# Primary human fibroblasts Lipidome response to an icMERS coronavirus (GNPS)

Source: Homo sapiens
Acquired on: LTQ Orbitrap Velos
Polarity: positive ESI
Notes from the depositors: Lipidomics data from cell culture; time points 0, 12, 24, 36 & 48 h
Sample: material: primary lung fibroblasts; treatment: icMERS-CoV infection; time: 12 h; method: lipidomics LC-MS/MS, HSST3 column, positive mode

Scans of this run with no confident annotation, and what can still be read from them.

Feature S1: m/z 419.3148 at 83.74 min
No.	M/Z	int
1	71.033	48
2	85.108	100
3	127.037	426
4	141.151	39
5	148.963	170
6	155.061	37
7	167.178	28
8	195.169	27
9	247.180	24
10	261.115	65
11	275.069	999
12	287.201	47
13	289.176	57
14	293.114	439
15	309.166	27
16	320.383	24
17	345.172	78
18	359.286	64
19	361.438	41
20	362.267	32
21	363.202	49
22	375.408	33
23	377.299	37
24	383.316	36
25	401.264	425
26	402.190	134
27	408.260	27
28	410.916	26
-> Tentative composition C26H43O4+. This scan alone may not settle the call. Some main peaks are unassigned, so the spectrum may be mixed.

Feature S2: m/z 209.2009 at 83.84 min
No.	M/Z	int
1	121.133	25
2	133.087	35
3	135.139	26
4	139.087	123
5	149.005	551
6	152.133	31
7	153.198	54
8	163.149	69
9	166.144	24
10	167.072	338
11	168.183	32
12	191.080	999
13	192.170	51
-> The ion is C13H25N2+. This scan alone may not settle the call. Some main peaks are unassigned, so the spectrum may be mixed.

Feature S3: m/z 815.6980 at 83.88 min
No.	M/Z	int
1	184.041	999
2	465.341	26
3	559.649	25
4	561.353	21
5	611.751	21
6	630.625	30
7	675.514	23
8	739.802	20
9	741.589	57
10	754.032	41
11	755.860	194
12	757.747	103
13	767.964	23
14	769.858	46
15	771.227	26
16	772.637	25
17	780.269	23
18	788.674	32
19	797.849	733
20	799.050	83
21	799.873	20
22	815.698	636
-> Tentatively the lipid SM 42:1;O2 (C47H95N2O6P, [M+H]+).
